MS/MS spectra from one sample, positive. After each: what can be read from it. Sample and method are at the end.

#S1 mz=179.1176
121.0648, 100.00 C8H9O+ (loss of C2H6N2); 153.1386, 99.07; 153.1021, 94.29 C8H13N2O+ (loss of C2H2); 135.0915, 84.47 C8H11N2+ (loss of C2H4O); 163.0865, 72.17 C9H11N2O+ (loss of CH4); 82.0657, 53.32 C5H8N+ (loss of C5H7NO); 70.0658, 50.88 C4H8N+ (loss of C6H7NO); 137.0710, 45.58 C7H9N2O+ (loss of C3H6); 124.1123, 45.24 C8H14N+ (loss of C2HNO); 125.0709, 39.50 C6H9N2O+ (loss of C4H6)
Interpretation: Ion formula probably C10H15N2O+. Retention 8.1 min.

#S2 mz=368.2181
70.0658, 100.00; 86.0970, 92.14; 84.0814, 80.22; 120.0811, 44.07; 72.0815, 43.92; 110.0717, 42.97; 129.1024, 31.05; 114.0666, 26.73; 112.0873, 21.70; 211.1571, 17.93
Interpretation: Tentative formulas, best first: C18H30N3O5+ (96% of fragment height). Top candidate: [M+H]+ of C18H29N3O5. Under C18H30N3O5+: assigned ions: 129.1024 C6H13N2O+, 120.0811 C8H10N+, 114.0666 C4H8N3O+, 112.0873 C5H10N3+, 110.0717 C5H8N3+, 86.0970 C5H12N+, 84.0814 C5H10N+, 72.0815 C4H10N+, 70.0658 C4H8N+. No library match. Retention 8.0 min.

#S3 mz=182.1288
182.1288, 100.00 precursor; 139.0740, 37.77 C6H9N3O+•; 126.0663, 22.72 C5H8N3O+ (loss of C4H8); 140.0818, 10.97 C6H10N3O+ (loss of C3H6); 124.0507, 5.95 C5H6N3O+ (loss of C4H10); 112.1123, 4.08 C7H14N+ (loss of C2H2N2O); 153.0896, 3.12; 136.0758, 2.69 C8H10NO+ (loss of CH6N2); 70.0658, 1.58 C4H8N+ (loss of C5H8N2O)
Interpretation: Likely formula C9H15N3O ([M+H]+, ion C9H16N3O+). Retention 8.0 min.

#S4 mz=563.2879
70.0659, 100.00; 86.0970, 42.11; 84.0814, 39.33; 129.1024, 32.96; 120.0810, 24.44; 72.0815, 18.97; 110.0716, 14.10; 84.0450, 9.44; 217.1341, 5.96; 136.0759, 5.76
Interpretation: Low-mass fragments fit 136.0759 C8H10NO+, 129.1024 C6H13N2O+, 120.0810 C8H10N+, 110.0716 C5H8N3+, 86.0970 C5H12N+, 84.0814 C5H10N+, 84.0450 C4H6NO+, 72.0815 C4H10N+, 70.0659 C4H8N+. No confident formula. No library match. Retention 7.9 min.

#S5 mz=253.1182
70.0658, 100.00 C4H8N+ (loss of C8H9NO4); 84.0814, 99.51 C5H10N+ (loss of C7H7NO4); 195.1129, 69.97 C10H15N2O2+ (loss of C2H2O2); 238.1185, 47.31; 110.0717, 45.85; 86.0970, 31.91 C5H12N+ (loss of C7H5NO4); 156.0768, 22.62; 129.1023, 21.80 C6H13N2O+ (loss of C6H4O3); 120.0812, 18.59 C8H10N+ (loss of C4H7NO4); 72.0814, 16.43 C4H10N+ (loss of C8H7NO4)
Interpretation: Likely formula C12H16N2O4 ([M+H]+, ion C12H17N2O4+). Retention 7.1 min.

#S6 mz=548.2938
201.1234, 100.00 C9H17N2O3+; 86.0970, 73.68 C5H12N+; 70.0659, 46.26 C4H8N+; 229.1184, 35.42 C10H17N2O4+; 189.0871, 29.79 C7H13N2O4+; 320.1819, 22.23 C13H26N3O6+; 74.0607, 21.29 C3H8NO+; 161.0921, 20.36 C6H13N2O3+; 219.1339, 18.57 C9H19N2O4+; 330.1659, 17.82 C14H24N3O6+
Interpretation: Likely formula C23H41N5O10 ([M+H]+, ion C23H42N5O10+). Retention 8.2 min.

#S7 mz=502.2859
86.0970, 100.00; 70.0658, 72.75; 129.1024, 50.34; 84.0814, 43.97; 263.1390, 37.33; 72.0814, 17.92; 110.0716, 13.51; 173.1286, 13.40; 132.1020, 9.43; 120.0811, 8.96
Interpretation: Low-mass fragments fit 173.1286 C8H17N2O2+, 132.1020 C6H14NO2+, 129.1024 C6H13N2O+, 120.0811 C8H10N+, 110.0716 C5H8N3+, 86.0970 C5H12N+, 84.0814 C5H10N+, 72.0814 C4H10N+, 70.0658 C4H8N+. No confident formula. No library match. Retention 7.8 min.

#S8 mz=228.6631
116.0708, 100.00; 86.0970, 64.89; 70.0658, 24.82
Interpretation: No confident formula. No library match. Retention 7.3 min.

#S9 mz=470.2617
70.0659, 100.00 C4H8N+; 84.0814, 42.58 C5H10N+; 86.0970, 41.19 C5H12N+; 129.1024, 36.65 C6H13N2O+; 260.1241, 18.74 C10H18N3O5+; 72.0815, 17.94 C4H10N+; 110.0716, 8.47 C5H8N3+; 84.0450, 6.56 C4H6NO+; 147.1129, 5.61 C6H15N2O2+; 115.0870, 5.47 C5H11N2O+
Interpretation: Likely formula C21H35N5O7 ([M+H]+, ion C21H36N5O7+). Retention 7.4 min.

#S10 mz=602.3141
86.0971, 100.00 C5H12N+; 129.1025, 79.98 C6H13N2O+; 70.0659, 77.25 C4H8N+; 84.0814, 68.99 C5H10N+; 72.0815, 50.20 C4H10N+; 110.0717, 14.47 C5H8N3+; 84.0450, 12.27 C4H6NO+; 285.1556, 9.05; 101.0716, 8.03 C4H9N2O+; 115.0869, 7.78 C5H11N2O+
Interpretation: Ion formula probably C25H44N7O10+. This spectrum alone may not be enough to confirm it. Retention 7.5 min.

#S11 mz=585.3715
70.0658, 100.00 C4H8N+; 102.0918, 59.62 C5H12NO+; 86.0970, 52.00 C5H12N+; 84.0814, 46.95 C5H10N+; 129.1024, 32.74 C6H13N2O+; 202.1039, 22.71; 72.0815, 17.66 C4H10N+; 84.0450, 17.31 C4H6NO+; 215.1351, 12.99; 110.0716, 12.96
Interpretation: Ion formula probably C30H53N2O9+. This scan alone may not settle the call. Retention 7.6 min.

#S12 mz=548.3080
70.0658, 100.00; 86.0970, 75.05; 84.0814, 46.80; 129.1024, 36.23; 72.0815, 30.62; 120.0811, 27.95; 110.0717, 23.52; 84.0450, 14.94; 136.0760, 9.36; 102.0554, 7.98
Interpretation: Low-mass fragments fit 136.0760 C8H10NO+, 129.1024 C6H13N2O+, 120.0811 C8H10N+, 110.0717 C5H8N3+, 102.0554 C4H8NO2+, 86.0970 C5H12N+, 84.0814 C5H10N+, 84.0450 C4H6NO+, 72.0815 C4H10N+, 70.0658 C4H8N+. Tentative formulas, best first: C27H42N5O7+ (94% of fragment height). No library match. Retention 8.0 min.

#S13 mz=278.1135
278.1134, 100.00 precursor; 136.0758, 79.10 C8H10NO+ (loss of C5H6N2O3); 70.0658, 22.14 C4H8N+; 172.0718, 20.86 C6H10N3O3+ (loss of C7H6O); 107.0495, 17.10 C7H7O+ (loss of C6H9N3O3); 84.0814, 15.58 C5H10N+ (loss of C8H6N2O4); 126.0664, 14.26 C5H8N3O+ (loss of C8H8O3); 86.0970, 13.23 C5H12N+ (loss of C8H4N2O4); 87.0559, 10.83 C3H7N2O+ (loss of C10H9NO3); 110.0716, 10.47 C5H8N3+ (loss of C8H8O4)
Interpretation: Ion formula probably C13H16N3O4+. This spectrum alone may not be enough to confirm it. Retention 7.2 min.
Ranked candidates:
- NC(=O)CC1NC(=O)C(Cc2ccc(O)cc2)NC1=O as [M+H]+ (in silico) 0.08
- CC(=O)N1CC(=O)NC(=Cc2ccc(O)cc2)C1=O as [M+NH4]+ 0.03
- other 0.89

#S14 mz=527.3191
70.0658, 100.00 C4H8N+; 86.0970, 70.07 C5H12N+; 84.0814, 57.18 C5H10N+; 129.1024, 39.65 C6H13N2O+; 72.0815, 22.56 C4H10N+; 110.0716, 21.44 C5H8N3+; 268.0783, 17.88; 120.0810, 16.50 C8H10N+; 147.0588, 16.30; 183.1490, 13.39 C10H19N2O+
Interpretation: Ion formula probably C24H43N6O7+. This spectrum alone may not be enough to confirm it. Retention 8.0 min.

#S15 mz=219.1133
86.0970, 100.00; 219.1123, 72.61 precursor; 120.0811, 72.07 C8H10N+ (loss of C4H5NO2); 132.1021, 50.15; 173.1286, 45.75; 160.0758, 29.66 C10H10NO+ (loss of C2H5NO); 72.0815, 26.05 C4H10N+ (loss of C8H5NO2); 202.0863, 24.69 C12H12NO2+ (loss of NH3); 84.0814, 20.64 C5H10N+ (loss of C7H5NO2); 201.1033, 20.08 C12H13N2O+ (loss of H2O)
Interpretation: Ion formula probably C12H15N2O2+. Retention 8.0 min.

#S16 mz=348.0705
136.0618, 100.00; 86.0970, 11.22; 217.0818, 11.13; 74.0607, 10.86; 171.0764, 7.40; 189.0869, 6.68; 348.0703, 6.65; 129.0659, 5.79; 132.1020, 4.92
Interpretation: Tentative formulas, best first: C10H15N5O7P+ (93% of fragment height). Top candidate: [M+H]+ of C10H14N5O7P. Under C10H15N5O7P+: main product ions: 189.0869 C7H13N2O4+, 171.0764 C7H11N2O3+, 136.0618 C5H6N5+, 129.0659 C5H9N2O2+, 86.0970 C5H12N+, 74.0607 C3H8NO+. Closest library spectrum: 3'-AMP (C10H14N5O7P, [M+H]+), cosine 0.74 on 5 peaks; too weak to name it. Retention 7.2 min.

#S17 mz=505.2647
70.0658, 100.00 C4H8N+; 86.0970, 59.62 C5H12N+; 264.1423, 39.92; 263.1390, 33.76 C14H19N2O3+; 120.0810, 23.32 C8H10N+; 84.0814, 22.45 C5H10N+; 129.1024, 17.58 C6H13N2O+; 72.0815, 15.65 C4H10N+; 71.0692, 12.99; 110.0716, 11.55 C5H8N3+
Interpretation: Ion formula probably C25H37N4O7+. Retention 8.2 min.

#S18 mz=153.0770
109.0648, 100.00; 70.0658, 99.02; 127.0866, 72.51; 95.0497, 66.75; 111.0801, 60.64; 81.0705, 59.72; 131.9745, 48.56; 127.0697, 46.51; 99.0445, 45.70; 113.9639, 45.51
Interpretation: Ion formula probably C6H9N4O+. Retention 8.2 min.

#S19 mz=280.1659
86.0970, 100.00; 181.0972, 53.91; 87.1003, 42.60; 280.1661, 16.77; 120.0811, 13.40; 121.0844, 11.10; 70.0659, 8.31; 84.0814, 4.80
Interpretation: Low-mass fragments fit 120.0811 C8H10N+, 86.0970 C5H12N+, 70.0659 C4H8N+. No confident formula. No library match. Retention 7.9 min.

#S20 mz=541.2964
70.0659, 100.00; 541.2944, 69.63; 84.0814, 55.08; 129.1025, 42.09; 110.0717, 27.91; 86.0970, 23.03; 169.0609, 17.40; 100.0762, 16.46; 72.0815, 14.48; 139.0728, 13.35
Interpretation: Low-mass fragments fit 169.0609 C7H9N2O3+, 129.1025 C6H13N2O+, 110.0717 C5H8N3+, 100.0762 C5H10NO+, 86.0970 C5H12N+, 84.0814 C5H10N+, 72.0815 C4H10N+, 70.0659 C4H8N+. No confident formula. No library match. Retention 7.4 min.

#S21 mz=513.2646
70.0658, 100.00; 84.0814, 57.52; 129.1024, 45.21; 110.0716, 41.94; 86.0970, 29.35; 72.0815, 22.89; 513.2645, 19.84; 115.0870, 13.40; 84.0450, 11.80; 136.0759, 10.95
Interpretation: Low-mass fragments fit 136.0759 C8H10NO+, 129.1024 C6H13N2O+, 115.0870 C5H11N2O+, 110.0716 C5H8N3+, 86.0970 C5H12N+, 84.0814 C5H10N+, 84.0450 C4H6NO+, 72.0815 C4H10N+, 70.0658 C4H8N+. No confident formula. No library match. Retention 7.3 min.

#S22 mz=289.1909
144.1019, 100.00 C7H14NO2+ (loss of C10H11N); 86.0970, 29.61 C5H12N+; 84.0813, 28.34 C5H10N+; 271.1654, 23.74; 207.1492, 21.35 C12H19N2O+ (loss of C5H6O); 70.0658, 19.18 C4H8N+; 98.0969, 18.13 C6H12N+ (loss of C11H13NO2); 123.1170, 14.34 C9H15+ (loss of C8H10N2O2); 202.1073, 12.23; 72.0814, 12.08 C4H10N+
Interpretation: Likely formula C17H24N2O2 ([M+H]+, ion C17H25N2O2+). Retention 7.8 min.

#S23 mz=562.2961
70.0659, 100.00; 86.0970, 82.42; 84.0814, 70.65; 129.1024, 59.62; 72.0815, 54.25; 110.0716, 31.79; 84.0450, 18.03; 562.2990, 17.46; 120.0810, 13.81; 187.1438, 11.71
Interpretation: Low-mass fragments fit 129.1024 C6H13N2O+, 120.0810 C8H10N+, 110.0716 C5H8N3+, 86.0970 C5H12N+, 84.0814 C5H10N+, 84.0450 C4H6NO+, 72.0815 C4H10N+, 70.0659 C4H8N+. Tentative formulas, best first: C25H44N3O11+ (100% of fragment height). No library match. Retention 7.6 min.

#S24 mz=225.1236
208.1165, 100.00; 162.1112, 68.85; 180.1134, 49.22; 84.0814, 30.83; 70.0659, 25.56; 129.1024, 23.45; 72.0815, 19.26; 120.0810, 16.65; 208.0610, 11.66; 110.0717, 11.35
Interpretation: Composition C11H17N2O3+; not identified further. This scan alone may not settle the call. Retention 7.4 min.

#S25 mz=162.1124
162.1125, 100.00 precursor; 103.0394, 35.38 C4H7O3+ (loss of C3H9N); 85.0290, 11.24 C4H5O2+ (loss of C3H11NO); 102.0917, 10.52 C5H12NO+ (loss of C2H4O2); 73.0848, 6.46; 72.0815, 4.84 C4H10N+ (loss of C3H6O3); 116.0167, 4.36; 88.0221, 4.21; 134.0602, 2.49; 116.9721, 2.15
Interpretation: Composition C7H16NO3+; not identified further. This scan alone may not settle the call. Retention 7.0 min.

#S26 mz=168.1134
168.1131, 100.00 precursor; 153.0897, 24.24 C7H11N3O+•; 98.0969, 21.35 C6H12N+ (loss of C2H2N2O); 138.0662, 3.65 C6H8N3O+ (loss of C2H6); 140.1183, 3.18 C7H14N3+ (loss of CO); 112.0509, 1.76 C4H6N3O+ (loss of C4H8); 84.0813, 1.63 C5H10N+ (loss of C3H4N2O); 98.0718, 1.35 C4H8N3+ (loss of C4H6O); 126.0914, 1.32 C7H12NO+ (loss of CH2N2); 126.0663, 1.17 C5H8N3O+ (loss of C3H6)
Interpretation: Ion formula probably C8H14N3O+. Retention 7.3 min.

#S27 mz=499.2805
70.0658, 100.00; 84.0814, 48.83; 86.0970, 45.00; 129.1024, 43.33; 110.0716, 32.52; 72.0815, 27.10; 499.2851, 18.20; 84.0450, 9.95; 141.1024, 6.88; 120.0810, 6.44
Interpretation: Low-mass fragments fit 141.1024 C7H13N2O+, 129.1024 C6H13N2O+, 120.0810 C8H10N+, 110.0716 C5H8N3+, 86.0970 C5H12N+, 84.0814 C5H10N+, 84.0450 C4H6NO+, 72.0815 C4H10N+, 70.0658 C4H8N+. No confident formula. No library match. Retention 7.6 min.

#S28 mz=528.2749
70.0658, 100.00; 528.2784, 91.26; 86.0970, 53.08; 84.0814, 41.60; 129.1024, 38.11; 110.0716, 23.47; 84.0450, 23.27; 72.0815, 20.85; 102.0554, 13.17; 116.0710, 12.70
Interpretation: Low-mass fragments fit 129.1024 C6H13N2O+, 116.0710 C5H10NO2+, 110.0716 C5H8N3+, 102.0554 C4H8NO2+, 86.0970 C5H12N+, 84.0814 C5H10N+, 84.0450 C4H6NO+, 72.0815 C4H10N+, 70.0658 C4H8N+. No confident formula. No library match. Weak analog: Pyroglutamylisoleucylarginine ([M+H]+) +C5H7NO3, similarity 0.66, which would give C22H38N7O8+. Retention 7.6 min.

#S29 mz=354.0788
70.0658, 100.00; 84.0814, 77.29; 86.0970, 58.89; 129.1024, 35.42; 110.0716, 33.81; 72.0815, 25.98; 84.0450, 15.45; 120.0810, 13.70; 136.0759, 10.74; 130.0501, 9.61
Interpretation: Low-mass fragments fit 136.0759 C8H10NO+, 130.0501 C5H8NO3+, 129.1024 C6H13N2O+, 120.0810 C8H10N+, 110.0716 C5H8N3+, 86.0970 C5H12N+, 84.0814 C5H10N+, 84.0450 C4H6NO+, 72.0815 C4H10N+, 70.0658 C4H8N+. Tentative formulas, best first: C11H20N3O6S2+ (91% of fragment height). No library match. Retention 7.6 min.

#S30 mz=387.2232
70.0658, 100.00 C4H8N+; 86.0970, 86.62 C5H12N+; 72.0815, 47.71 C4H10N+; 84.0814, 36.79 C5H10N+; 217.1183, 35.21 C9H17N2O4+ (loss of C8H14N2O2); 288.2029, 28.17; 129.1024, 26.59 C6H13N2O+; 175.1191, 18.68 C6H15N4O2+; 274.1870, 16.92; 127.0868, 13.43 C6H11N2O+
Interpretation: Ion formula probably C17H31N4O6+. Retention 7.4 min.

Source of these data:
Mass spectrometer: Q Exactive
Extract: methanol
Medium: SY
Run type: medium control
Data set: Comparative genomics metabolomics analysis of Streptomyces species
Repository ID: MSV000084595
